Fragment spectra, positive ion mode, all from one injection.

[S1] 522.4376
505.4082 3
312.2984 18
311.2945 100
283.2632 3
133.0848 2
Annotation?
Ion formula C28H60NO7+; adduct and structure open. Some main peaks are unassigned, so the spectrum may be mixed. Retention 6.6 min.

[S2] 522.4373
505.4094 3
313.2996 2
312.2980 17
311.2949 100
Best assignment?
Ion formula C28H60NO7+; adduct and structure open. Some main peaks are unassigned, so the spectrum may be mixed. Retention 6.6 min.

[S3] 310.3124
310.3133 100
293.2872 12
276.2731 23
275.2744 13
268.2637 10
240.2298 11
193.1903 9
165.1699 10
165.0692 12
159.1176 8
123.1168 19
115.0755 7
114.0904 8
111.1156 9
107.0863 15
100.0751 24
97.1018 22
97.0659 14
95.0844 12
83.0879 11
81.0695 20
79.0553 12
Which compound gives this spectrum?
Mass differences fit NH3 to 293.2872, H2O + NH3 to 275.2744. Fragments with one fitting formula: 123.1168 C9H15+, 107.0863 C8H11+, 97.1018 C7H13+, 81.0695 C6H9+. Formula: undetermined. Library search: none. Retention 6.7 min.

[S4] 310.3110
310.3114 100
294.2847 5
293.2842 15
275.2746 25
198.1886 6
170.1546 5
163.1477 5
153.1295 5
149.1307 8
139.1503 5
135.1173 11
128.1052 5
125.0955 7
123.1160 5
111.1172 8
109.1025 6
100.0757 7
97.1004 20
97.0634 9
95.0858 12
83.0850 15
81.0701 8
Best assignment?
Probably FA 20:1 amide, C20H39NO, as [M+H]+. Estimated probability 0.83. Retention 6.7 min.
Peak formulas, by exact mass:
  81.0701: C6H9+
  83.0850: C6H11+
  95.0858: C7H11+
  97.1004: C7H13+
  100.0757: C5H10NO+
  111.1172: C8H15+ (C12H25NO lost)
  123.1160: C9H15+ (C11H25NO lost)
  125.0955: C8H13O+ (C12H27N lost)
  135.1173: C10H15+ (C10H25NO lost)
  163.1477: C12H19+ (C8H21NO lost)
  170.1546: C10H20NO+ (C10H20 lost)
  275.2746: C20H35+ (H2O + NH3 lost)
  293.2842: C20H37O+ (NH3 lost)
  310.3114: C20H40NO+ (precursor)

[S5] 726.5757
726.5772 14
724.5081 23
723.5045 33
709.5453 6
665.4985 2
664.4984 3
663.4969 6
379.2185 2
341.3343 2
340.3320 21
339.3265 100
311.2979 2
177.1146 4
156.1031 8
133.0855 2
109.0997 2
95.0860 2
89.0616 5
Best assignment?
C38H80NO11+; most likely C38H76O11 as [M+NH4]+. No structure assigned. Estimated probability 0.73. Retention 6.9 min.
Structure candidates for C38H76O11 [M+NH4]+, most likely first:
  CCCCCCCCC=CCCCCCCCCOCCOCCOCCOCCOCCOCCOCCOCCOCCOCCO: 23%
  CCCCCCCCCCCCCCCCCCCC(=O)OCCOCCOCCOCCOCCOCCOCCOCCOCCO (in silico): 11%
  other: 66%
Peak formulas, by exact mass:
  339.3265: C22H43O2+
  709.5453: C38H77O11+ (NH3 lost)
  726.5772: C38H80NO11+ (precursor)

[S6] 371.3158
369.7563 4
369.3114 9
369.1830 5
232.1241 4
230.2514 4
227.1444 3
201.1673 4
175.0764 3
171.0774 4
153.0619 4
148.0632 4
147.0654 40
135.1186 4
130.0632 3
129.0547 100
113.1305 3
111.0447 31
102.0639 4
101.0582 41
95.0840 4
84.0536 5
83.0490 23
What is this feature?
[M+H]+ of C22H42O4, probably Di(2-ethylhexyl) adipate, CCCCC(CC)COC(=O)CCCCC(=O)OCC(CC)CCCC. This scan alone may not settle the call. Estimated probability 0.81. Retention 7.2 min.
Structure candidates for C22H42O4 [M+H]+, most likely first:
  Di(2-ethylhexyl) adipate, CCCCC(CC)COC(=O)CCCCC(=O)OCC(CC)CCCC: 81%
  other: 19%
Peak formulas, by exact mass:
  83.0490: C5H7O+
  111.0447: C6H7O2+
  129.0547: C6H9O3+
  147.0654: C6H11O4+

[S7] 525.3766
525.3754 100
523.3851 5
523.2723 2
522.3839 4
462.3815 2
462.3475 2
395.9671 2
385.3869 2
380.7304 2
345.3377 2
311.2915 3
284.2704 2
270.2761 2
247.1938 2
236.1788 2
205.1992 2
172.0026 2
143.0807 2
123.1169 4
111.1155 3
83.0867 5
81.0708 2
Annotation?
Ion formula C28H54NaO7+; adduct and structure open. Another ion of the same compound would help confirm this. Retention 7.3 min.

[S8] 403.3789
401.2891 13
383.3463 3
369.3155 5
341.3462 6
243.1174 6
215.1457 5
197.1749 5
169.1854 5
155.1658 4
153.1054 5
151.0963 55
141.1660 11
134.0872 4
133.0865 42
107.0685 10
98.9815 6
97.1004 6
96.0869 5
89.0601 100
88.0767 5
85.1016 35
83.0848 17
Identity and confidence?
Tentatively 2-[2-(2-octadecoxyethoxy)ethoxy]ethanol, CCCCCCCCCCCCCCCCCCOCCOCCOCCO or a related isomer (C24H50O4, [M+H]+). Estimated probability 0.56. Retention 7.3 min.
Structure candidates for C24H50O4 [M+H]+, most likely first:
  2-[2-(2-octadecoxyethoxy)ethoxy]ethanol, CCCCCCCCCCCCCCCCCCOCCOCCOCCO: 56%
  CC(C)CCCCCCCCCCCCCCCOCCOCCOCCO (in silico): 4%
  other: 40%
Peak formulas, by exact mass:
  83.0848: C6H11+
  85.1016: C6H13+
  97.1004: C7H13+
  151.0963: C6H15O4+

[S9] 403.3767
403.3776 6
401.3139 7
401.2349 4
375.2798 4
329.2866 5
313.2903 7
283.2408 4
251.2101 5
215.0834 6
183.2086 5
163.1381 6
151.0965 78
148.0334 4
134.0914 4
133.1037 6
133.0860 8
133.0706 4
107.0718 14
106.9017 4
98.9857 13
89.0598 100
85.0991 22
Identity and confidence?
C24H51O4+; most likely C24H50O4 as [M+H]+. No structure assigned. This scan alone may not settle the call. Estimated probability 0.82. Retention 7.3 min.
Structure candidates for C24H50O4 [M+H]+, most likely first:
  2-[2-(2-octadecoxyethoxy)ethoxy]ethanol, CCCCCCCCCCCCCCCCCCOCCOCCOCCO: 31%
  other: 69%
Peak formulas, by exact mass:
  151.0965: C6H15O4+
  403.3776: C24H51O4+ (precursor)

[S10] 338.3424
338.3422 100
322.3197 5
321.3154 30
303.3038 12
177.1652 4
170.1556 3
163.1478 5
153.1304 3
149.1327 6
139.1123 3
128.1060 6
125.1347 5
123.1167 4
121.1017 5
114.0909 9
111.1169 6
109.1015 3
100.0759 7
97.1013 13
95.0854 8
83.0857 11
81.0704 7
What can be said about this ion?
A weak lead: FA 22:1 amide, C22H43NO, [M+H]+. Estimated probability 0.50. Retention 7.3 min.
Peak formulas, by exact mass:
  81.0704: C6H9+
  83.0857: C6H11+
  95.0854: C7H11+
  97.1013: C7H13+
  100.0759: C5H10NO+
  109.1015: C8H13+
  111.1169: C8H15+
  114.0909: C6H12NO+
  121.1017: C9H13+
  123.1167: C9H15+
  139.1123: C9H15O+ (C13H29N lost)
  149.1327: C11H17+ (C11H27NO lost)
  163.1478: C12H19+ (C10H25NO lost)
  303.3038: C22H39+ (H2O + NH3 lost)
  321.3154: C22H41O+ (NH3 lost)
  338.3422: C22H44NO+ (precursor)

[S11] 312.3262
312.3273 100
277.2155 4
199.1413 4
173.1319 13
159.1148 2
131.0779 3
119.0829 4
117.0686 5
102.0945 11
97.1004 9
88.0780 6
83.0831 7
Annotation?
Ion formula C20H42NO+; adduct and structure open. This scan alone may not settle the call. Retention 7.4 min.

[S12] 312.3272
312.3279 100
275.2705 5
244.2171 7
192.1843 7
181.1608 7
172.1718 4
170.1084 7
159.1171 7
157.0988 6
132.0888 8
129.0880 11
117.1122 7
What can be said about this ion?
Ion formula probably C20H42NO+. This scan alone may not settle the call. Retention 7.4 min.

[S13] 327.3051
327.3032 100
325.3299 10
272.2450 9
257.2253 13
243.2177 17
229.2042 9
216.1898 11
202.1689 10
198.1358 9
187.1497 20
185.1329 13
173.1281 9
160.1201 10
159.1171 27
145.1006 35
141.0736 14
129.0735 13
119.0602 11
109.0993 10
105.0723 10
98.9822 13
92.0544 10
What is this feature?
Ion formula probably C24H39+. Retention 7.5 min.

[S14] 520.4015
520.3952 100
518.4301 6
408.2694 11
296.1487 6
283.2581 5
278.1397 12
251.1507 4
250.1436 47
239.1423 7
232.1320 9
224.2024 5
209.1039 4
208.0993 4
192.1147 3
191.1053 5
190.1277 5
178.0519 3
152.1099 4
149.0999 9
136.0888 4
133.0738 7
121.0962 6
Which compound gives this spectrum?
Tentative formulas, best first: C31H54NO5+ 0.11. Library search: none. Retention 7.5 min.

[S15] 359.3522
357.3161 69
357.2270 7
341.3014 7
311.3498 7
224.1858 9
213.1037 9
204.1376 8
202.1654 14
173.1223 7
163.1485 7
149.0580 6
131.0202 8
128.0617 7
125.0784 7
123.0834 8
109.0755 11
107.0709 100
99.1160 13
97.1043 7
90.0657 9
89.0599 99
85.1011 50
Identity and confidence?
C22H47O3+; most likely C22H46O3 as [M+H]+. No structure assigned. This scan alone may not settle the call. Estimated probability 0.83. Retention 7.5 min.
Structure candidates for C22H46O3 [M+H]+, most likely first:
  2-(2-octadecoxyethoxy)ethanol, CCCCCCCCCCCCCCCCCCOCCOCCO: 39%
  2-[2-(16-methylheptadecoxy)ethoxy]ethanol, CC(C)CCCCCCCCCCCCCCCOCCOCCO: 4%
  other: 57%
Peak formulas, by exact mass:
  85.1011: C6H13+
  99.1160: C7H15+
  107.0709: C4H11O3+
  163.1485: C12H19+ (C10H28O3 lost)

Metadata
Organism or sample type: Homo sapiens
Mass spectrometer: maXis
Method: maXis QTOF LC-MS
Data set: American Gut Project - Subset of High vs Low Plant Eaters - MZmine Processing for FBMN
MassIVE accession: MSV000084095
